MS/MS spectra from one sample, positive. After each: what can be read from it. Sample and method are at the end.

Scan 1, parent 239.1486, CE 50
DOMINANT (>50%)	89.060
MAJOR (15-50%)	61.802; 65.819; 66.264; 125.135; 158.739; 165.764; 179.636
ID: The ion is C10H23O6+. This scan alone may not settle the call. Much of the strong signal is not assigned to this ion. Elutes at 5.7 min.

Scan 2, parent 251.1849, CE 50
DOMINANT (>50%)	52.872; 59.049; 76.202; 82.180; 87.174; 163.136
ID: Ion formula probably C12H27O5+. This scan alone may not settle the call. Much of the strong signal is not assigned to this ion. Elutes at 5.7 min.

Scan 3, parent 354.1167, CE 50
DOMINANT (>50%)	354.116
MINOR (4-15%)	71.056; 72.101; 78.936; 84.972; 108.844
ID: The ion is C12H21KN5O5+. This ion alone may not settle the call. Elutes at 5.7 min.

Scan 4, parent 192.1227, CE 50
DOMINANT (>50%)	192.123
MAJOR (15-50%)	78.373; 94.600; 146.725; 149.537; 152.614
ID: The ion is C8H18NO4+. This scan alone may not settle the call. Much of the strong signal is not assigned to this ion. Elutes at 5.7 min.

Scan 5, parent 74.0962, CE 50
DOMINANT (>50%)	74.096 [C4H12N+ (precursor)]
MINOR (4-15%)	46.065 [C2H8N+ (loss of C2H4)]
TRACE (<4%)	41.838; 44.055; 62.769
ID: The ion is C4H12N+. Class: Organonitrogen compounds. This scan alone may not settle the call. Elutes at 5.7 min.

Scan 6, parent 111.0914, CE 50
DOMINANT (>50%)	111.092 [C6H11N2+ (precursor)]
MAJOR (15-50%)	70.065 [C4H8N+ (loss of C2H3N)]
TRACE (<4%)	87.287
ID: The ion is C6H11N2+. This scan alone may not settle the call. Elutes at 5.7 min.

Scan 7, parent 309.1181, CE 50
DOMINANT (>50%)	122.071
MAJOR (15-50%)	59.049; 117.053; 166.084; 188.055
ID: No annotation. Elutes at 5.7 min.

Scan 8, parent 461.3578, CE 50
DOMINANT (>50%)	83.794; 86.097 [C5H12N+]
ID: The ion is C24H49N2O6+. This scan alone may not settle the call. Elutes at 5.7 min.

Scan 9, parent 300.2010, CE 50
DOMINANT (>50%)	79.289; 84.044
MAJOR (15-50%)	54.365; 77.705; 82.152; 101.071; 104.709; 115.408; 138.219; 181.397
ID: The ion is C12H30NO7+. This scan alone may not settle the call. Much of the strong signal is not assigned to this ion. Elutes at 5.7 min.

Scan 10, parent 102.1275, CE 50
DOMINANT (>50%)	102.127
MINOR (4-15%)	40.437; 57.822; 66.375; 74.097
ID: The ion is C6H16N+. This scan alone may not settle the call. Elutes at 5.7 min.

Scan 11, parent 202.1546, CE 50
DOMINANT (>50%)	144.102 [C7H14NO2+ (loss of C2H6N2)]
MINOR (4-15%)	49.902; 54.857; 64.622; 65.116; 89.238
ID: Ion formula probably C9H20N3O2+. Elutes at 5.8 min.

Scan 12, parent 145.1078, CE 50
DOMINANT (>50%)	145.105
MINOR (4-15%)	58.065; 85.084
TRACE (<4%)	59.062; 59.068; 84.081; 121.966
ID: No confident match or formula. Elutes at 5.8 min.

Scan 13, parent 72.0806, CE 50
DOMINANT (>50%)	72.081 [C4H10N+ (precursor)]
MAJOR (15-50%)	55.054 [C4H7+ (loss of NH3)]; 57.648; 69.118
ID: The ion is C4H10N+. This scan alone may not settle the call. Elutes at 5.8 min.

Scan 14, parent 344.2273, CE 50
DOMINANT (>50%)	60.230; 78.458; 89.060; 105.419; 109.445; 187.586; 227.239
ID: Ion formula probably C14H34NO8+. This scan alone may not settle the call. Much of the strong signal is not assigned to this ion. Elutes at 5.8 min.

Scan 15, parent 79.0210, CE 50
DOMINANT (>50%)	79.021 [C2H7OS+ (precursor)]
MAJOR (15-50%)	63.998
MINOR (4-15%)	61.011 [C2H5S+ (loss of H2O)]
TRACE (<4%)	40.411; 42.034; 55.038; 62.018
ID: Likely Dimethyl sulfoxide, C[S+](C)[O-] (C2H6OS, [M+H]+). Elutes at 5.8 min.
Chance of each structure for C2H6OS [M+H]+: Dimethyl sulfoxide, C[S+](C)[O-] (0.89); other (0.11)

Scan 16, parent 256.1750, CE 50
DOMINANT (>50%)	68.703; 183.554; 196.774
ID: The ion is C10H26NO6+. This ion alone may not settle the call. Much of the strong signal is not assigned to this ion. Elutes at 5.8 min.

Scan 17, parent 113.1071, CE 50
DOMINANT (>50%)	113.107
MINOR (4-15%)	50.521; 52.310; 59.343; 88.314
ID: The ion is C6H13N2+. This scan alone may not settle the call. Elutes at 5.8 min.

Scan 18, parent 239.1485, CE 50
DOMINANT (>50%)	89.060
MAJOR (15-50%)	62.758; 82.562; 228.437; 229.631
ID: The ion is C10H23O6+. This scan alone may not settle the call. Much of the strong signal is not assigned to this ion. Elutes at 5.8 min.

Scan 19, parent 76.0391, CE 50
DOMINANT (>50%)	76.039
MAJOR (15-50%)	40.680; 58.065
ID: The ion is C2H6NO2+. This scan alone may not settle the call. Elutes at 5.8 min.

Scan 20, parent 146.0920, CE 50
DOMINANT (>50%)	58.065 [C3H8N+ (loss of C2H4N2O2)]; 72.081 [C4H10N+ (loss of CH2N2O2)]; 84.044 [C4H6NO+ (loss of CH6N2O)]
MAJOR (15-50%)	84.081; 86.096; 112.112; 118.065; 129.065 [C5H9N2O2+ (loss of NH3)]
ID: Ion C5H12N3O2+, likely [M+H]+ of C5H11N3O2; structure open. The spectrum may be mixed. Elutes at 5.8 min.

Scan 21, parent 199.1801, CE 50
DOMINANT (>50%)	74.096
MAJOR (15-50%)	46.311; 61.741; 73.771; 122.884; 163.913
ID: Ion C11H23N2O+, likely [M+H]+ of C11H22N2O; structure open. Much of the strong signal is not assigned to this ion. Elutes at 5.8 min.

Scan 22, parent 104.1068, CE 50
DOMINANT (>50%)	104.107 [C5H14NO+ (precursor)]
MAJOR (15-50%)	60.081 [C3H10N+ protonated trimethylamine]
MINOR (4-15%)	58.065 [C3H8N+ dimethyliminium]; 72.766
ID: [M]+ of C5H14NO: Choline, C[N+](C)(C)CCO. Class: Organonitrogen compounds. Elutes at 5.8 min.
Chance of each structure for C5H14NO [M]+: Choline, C[N+](C)(C)CCO (0.93); other (0.07)

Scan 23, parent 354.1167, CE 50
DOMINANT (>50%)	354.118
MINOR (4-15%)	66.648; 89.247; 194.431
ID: The ion is C12H21KN5O5+. This ion alone may not settle the call. Elutes at 5.8 min.

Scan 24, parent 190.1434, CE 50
DOMINANT (>50%)	60.081 [C3H10N+]; 75.106; 102.876; 112.057; 131.071 [C6H11O3+ (loss of C3H9N)]; 190.144 [C9H20NO3+ (precursor)]
ID: Ion formula probably C9H20NO3+. Elutes at 5.8 min.

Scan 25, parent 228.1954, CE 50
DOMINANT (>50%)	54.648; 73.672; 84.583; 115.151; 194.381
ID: The ion is C13H26NO2+. This scan alone may not settle the call. Much of the strong signal is not assigned to this ion. Elutes at 5.8 min.

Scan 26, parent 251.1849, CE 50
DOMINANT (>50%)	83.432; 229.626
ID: Ion formula probably C12H27O5+. This scan alone may not settle the call. Much of the strong signal is not assigned to this ion. Elutes at 5.8 min.

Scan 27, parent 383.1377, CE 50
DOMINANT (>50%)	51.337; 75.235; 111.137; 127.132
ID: Ion formula probably C16H23N4O5S+. This scan alone may not settle the call. Much of the strong signal is not assigned to this ion. Elutes at 5.8 min.

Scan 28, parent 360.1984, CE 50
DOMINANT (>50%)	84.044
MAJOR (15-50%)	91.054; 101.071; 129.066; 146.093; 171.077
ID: No confident match or formula. Elutes at 5.8 min.

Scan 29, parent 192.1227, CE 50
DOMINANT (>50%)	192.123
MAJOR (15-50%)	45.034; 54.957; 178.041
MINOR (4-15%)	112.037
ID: The ion is C8H18NO4+. Elutes at 5.8 min.

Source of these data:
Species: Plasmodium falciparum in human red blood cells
Mass spectrometer: Thermo Orbitrap Exploris 240
Health: infected
Material: red blood cells
Time: 12 h
Strain: PfD7-GFP
Dose: 41 µM
Run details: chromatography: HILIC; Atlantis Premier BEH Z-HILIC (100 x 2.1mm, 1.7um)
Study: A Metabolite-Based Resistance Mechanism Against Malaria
